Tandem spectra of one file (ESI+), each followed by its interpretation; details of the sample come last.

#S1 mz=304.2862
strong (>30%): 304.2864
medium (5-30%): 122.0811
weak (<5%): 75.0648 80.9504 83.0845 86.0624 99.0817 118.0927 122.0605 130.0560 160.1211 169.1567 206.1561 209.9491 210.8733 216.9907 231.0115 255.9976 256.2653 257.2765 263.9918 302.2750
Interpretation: Tentative composition C17H38NO3+. This scan alone may not settle the call. Observed at 3.1 min.

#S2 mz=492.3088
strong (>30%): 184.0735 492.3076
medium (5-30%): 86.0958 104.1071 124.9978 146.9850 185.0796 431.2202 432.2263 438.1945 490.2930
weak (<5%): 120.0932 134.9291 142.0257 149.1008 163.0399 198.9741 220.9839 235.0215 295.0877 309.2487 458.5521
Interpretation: Probably LPC 16:2, C24H46NO7P, as [M+H]+. Observed at 3.5 min.
Peak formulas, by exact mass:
- 492.3076 = C24H47NO7P+ precursor
- 184.0735 = C5H15NO4P+
- 146.9850 = C4H4O4P+
- 104.1071 = C5H14NO+
- 86.0958 = C5H12N+

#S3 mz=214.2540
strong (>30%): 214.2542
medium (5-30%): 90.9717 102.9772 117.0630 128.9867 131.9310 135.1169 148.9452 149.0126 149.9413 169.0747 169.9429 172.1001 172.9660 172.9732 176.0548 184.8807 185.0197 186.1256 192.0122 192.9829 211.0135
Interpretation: Tentative composition C14H32N+. This scan alone may not settle the call. Some main peaks are unassigned, so the spectrum may be mixed. Observed at 3.5 min.

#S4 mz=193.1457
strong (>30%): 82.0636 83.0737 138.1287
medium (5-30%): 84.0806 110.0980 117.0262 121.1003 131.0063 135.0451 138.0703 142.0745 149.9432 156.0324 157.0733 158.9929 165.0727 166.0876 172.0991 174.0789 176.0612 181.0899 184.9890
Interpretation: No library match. Formula: undetermined. Small ions: 138.1287 C9H16N+, 110.0980 C7H12N+, 84.0806 C5H10N+. Commonly read as 84.0806 (lysine or pipecolate immonium), though other structures fit. Observed at 3.0 min.

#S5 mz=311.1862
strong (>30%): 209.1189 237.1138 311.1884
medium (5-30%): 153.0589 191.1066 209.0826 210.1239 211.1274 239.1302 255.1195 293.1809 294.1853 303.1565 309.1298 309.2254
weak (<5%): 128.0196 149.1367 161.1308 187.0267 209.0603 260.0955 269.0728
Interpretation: Tentative composition C17H27O5+. This scan alone may not settle the call. Observed at 3.1 min.
Peak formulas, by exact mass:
- 311.1884 = C17H27O5+ precursor
- 239.1302 = C13H19O4+
- 237.1138 = C13H17O4+
- 209.1189 = C12H17O3+
- 209.0826 = C11H13O4+
- 191.1066 = C12H15O2+

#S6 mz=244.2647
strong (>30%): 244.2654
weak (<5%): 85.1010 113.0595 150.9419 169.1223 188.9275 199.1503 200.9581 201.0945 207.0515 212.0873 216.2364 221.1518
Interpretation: Tentative composition C15H34NO+. This scan alone may not settle the call. Observed at 3.1 min.

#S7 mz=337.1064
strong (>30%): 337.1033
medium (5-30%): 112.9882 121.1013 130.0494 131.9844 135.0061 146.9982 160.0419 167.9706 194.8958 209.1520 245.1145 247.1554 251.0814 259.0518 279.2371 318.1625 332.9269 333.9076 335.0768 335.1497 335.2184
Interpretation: Ion formula C18H18NaO5+; adduct and structure open. Another ion of the same compound would help confirm this. Observed at 3.3 min.

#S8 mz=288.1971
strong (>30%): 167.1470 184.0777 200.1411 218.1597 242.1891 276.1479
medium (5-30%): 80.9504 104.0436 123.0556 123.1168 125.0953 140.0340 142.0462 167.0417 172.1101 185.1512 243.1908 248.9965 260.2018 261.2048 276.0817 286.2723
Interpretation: Tentative composition C18H26NO2+. Some main peaks are unassigned, so the spectrum may be mixed. Observed at 3.6 min.

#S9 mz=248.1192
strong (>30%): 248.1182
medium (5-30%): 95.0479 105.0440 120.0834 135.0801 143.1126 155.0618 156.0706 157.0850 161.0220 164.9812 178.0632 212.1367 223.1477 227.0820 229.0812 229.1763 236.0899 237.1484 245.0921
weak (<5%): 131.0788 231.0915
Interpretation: C16H14N3+; most likely C16H13N3 as [M+H]+. No structure assigned. Observed at 3.5 min.

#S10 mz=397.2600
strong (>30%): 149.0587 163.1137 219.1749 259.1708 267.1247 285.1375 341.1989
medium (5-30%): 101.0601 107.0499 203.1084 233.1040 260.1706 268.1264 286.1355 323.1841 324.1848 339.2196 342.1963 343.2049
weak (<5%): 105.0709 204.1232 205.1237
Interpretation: Tentatively CC(C)(C)c1cc(CCC(=O)OCC(CO)(CO)CO)cc(C(C)(C)C)c1O or a related isomer (C22H36O6, [M+H]+). Likely class: Fatty Acyls. Observed at 3.2 min.
Possible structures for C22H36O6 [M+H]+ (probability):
- CC(C)(C)c1cc(CCC(=O)OCC(CO)(CO)CO)cc(C(C)(C)C)c1O, p=0.43
- other, p=0.57
Peak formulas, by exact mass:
- 341.1989 = C18H29O6+
- 339.2196 = C19H31O5+
- 323.1841 = C18H27O5+
- 285.1375 = C14H21O6+
- 267.1247 = C14H19O5+
- 233.1040 = C10H17O6+
- 219.1749 = C15H23O+
- 205.1237 = C13H17O2+
- 203.1084 = C13H15O2+
- 163.1137 = C11H15O+
- 107.0499 = C7H7O+
- 105.0709 = C8H9+
- 101.0601 = C5H9O2+

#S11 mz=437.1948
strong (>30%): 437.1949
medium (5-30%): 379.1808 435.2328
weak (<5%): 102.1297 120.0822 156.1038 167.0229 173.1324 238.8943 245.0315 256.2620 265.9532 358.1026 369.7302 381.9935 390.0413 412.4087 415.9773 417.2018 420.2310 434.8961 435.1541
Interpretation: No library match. Formula: undetermined. Small ions: 156.1038 C8H14NO2+, 120.0822 C8H10N+, 102.1297 C6H16N+. Commonly read as 120.0822 (phenylalanine immonium), though other structures fit. Observed at 3.2 min.

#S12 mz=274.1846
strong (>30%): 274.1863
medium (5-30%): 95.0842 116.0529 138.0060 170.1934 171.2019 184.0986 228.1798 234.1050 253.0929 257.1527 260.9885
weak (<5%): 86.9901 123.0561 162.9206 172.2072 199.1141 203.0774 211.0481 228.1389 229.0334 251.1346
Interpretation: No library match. Formula: undetermined. Mass differences fit CH2O2 to 228.1798. Small ions: 172.2072 C11H26N+. Observed at 3.1 min.

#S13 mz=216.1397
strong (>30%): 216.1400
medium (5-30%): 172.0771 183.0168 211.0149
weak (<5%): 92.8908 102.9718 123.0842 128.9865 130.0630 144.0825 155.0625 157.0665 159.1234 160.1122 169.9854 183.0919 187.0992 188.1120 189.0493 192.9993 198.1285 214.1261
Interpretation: Tentative composition C14H18NO+. This scan alone may not settle the call. Observed at 3.1 min.

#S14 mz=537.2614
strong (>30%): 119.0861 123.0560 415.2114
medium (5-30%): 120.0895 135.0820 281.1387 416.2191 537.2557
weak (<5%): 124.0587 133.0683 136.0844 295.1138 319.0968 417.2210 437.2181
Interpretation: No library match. Ranked ion formulas (unconfirmed): C30H37N2O7+ 0.09. Observed at 3.4 min.

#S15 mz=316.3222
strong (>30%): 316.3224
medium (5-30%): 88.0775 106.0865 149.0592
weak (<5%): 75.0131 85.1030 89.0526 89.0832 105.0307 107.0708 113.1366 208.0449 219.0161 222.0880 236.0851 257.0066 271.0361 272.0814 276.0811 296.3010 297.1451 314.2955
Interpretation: Tentative composition C19H42NO2+. Observed at 3.4 min.
Possible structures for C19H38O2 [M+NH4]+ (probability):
- FA 19:0, CCCCCCCCCCCCCCCCCCC(=O)O, p=0.26
- Methyl stearate, CCCCCCCCCCCCCCCCCC(=O)OC, p=0.07
- other, p=0.67
Peak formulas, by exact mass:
- 316.3224 = C19H42NO2+ precursor
- 106.0865 = C4H12NO2+
- 88.0775 = C4H10NO+
- 85.1030 = C6H13+

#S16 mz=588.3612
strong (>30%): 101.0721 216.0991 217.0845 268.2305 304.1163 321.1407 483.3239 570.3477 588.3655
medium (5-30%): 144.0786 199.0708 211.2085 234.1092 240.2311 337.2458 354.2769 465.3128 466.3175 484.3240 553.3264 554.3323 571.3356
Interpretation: C27H50N5O9+; most likely C27H49N5O9 as [M+H]+. No structure assigned. Observed at 3.2 min.
Possible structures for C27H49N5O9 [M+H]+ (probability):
- CCCCCCCCCCCCCC(=O)NCC(=O)NC(CO)C(=O)NC(CCC(N)=O)C(=O)NC(CO)C(=O)O (in silico), p=0.10
- other, p=0.90
Peak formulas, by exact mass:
- 588.3655 = C27H50N5O9+ precursor
- 571.3356 = C27H47N4O9+
- 570.3477 = C27H48N5O8+
- 553.3264 = C27H45N4O8+
- 484.3240 = C21H46N3O9+
- 483.3239 = C24H43N4O6+
- 354.2769 = C19H36N3O3+
- 337.2458 = C14H33N4O5+
- 268.2305 = C16H30NO2+
- 234.1092 = C8H16N3O5+
- 217.0845 = C8H13N2O5+
- 216.0991 = C8H14N3O4+
- 211.2085 = C14H27O+
- 101.0721 = C4H9N2O+

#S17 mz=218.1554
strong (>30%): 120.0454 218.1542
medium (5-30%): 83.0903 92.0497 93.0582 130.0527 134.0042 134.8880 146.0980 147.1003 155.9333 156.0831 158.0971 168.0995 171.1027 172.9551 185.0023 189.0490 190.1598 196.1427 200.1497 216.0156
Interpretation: Tentative composition C14H20NO+. Observed at 3.4 min.
Peak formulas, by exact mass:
- 218.1542 = C14H20NO+ precursor
- 190.1598 = C13H20N+
- 158.0971 = C11H12N+
- 156.0831 = C11H10N+
- 146.0980 = C10H12N+
- 120.0454 = C7H6NO+
- 92.0497 = C6H6N+

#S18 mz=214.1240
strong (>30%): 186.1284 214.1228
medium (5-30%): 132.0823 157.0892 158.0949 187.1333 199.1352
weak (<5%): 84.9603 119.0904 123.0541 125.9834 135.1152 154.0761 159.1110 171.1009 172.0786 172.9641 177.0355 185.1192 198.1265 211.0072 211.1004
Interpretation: C14H16NO+; most likely C14H15NO as [M+H]+. No structure assigned. Observed at 3.2 min.
Peak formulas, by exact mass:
- 214.1228 = C14H16NO+ precursor
- 186.1284 = C13H16N+
- 132.0823 = C9H10N+

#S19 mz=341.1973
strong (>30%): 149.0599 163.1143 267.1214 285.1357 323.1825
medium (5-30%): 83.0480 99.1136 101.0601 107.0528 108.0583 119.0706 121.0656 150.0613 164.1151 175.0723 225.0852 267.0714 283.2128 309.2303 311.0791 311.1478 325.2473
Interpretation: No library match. Formula: undetermined. Mass differences fit C4H8 to 285.1357. Small ions: 119.0706 C5H11O3+. Observed at 3.2 min.

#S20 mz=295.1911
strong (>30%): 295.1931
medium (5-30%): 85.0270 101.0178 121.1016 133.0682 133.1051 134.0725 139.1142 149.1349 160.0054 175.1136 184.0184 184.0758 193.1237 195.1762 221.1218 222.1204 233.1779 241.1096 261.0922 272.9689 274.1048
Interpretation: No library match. Formula: undetermined. Mass differences fit C6H10O4 to 149.1349. Observed at 3.3 min.

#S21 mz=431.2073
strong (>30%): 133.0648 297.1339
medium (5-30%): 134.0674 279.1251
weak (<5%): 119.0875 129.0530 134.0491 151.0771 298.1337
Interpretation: C24H31O7+; most likely C24H30O7 as [M+H]+. No structure assigned. Likely class: Benzene and substituted derivatives. Observed at 3.1 min.
Peak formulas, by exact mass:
- 297.1339 = C15H21O6+
- 279.1251 = C15H19O5+
- 151.0771 = C9H11O2+
- 133.0648 = C9H9O+

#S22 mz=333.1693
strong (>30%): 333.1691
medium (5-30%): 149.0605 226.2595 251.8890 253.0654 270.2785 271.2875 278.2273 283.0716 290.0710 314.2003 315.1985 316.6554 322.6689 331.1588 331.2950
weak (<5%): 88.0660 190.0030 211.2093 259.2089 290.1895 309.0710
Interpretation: Tentative composition C19H25O5+. Another ion of the same compound would help confirm this. Observed at 3.1 min.

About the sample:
Organism or sample type: Mus musculus
Instrument: maXis
Treatment: poly I:C, no Streptococcus
Material: fetal brain
Project: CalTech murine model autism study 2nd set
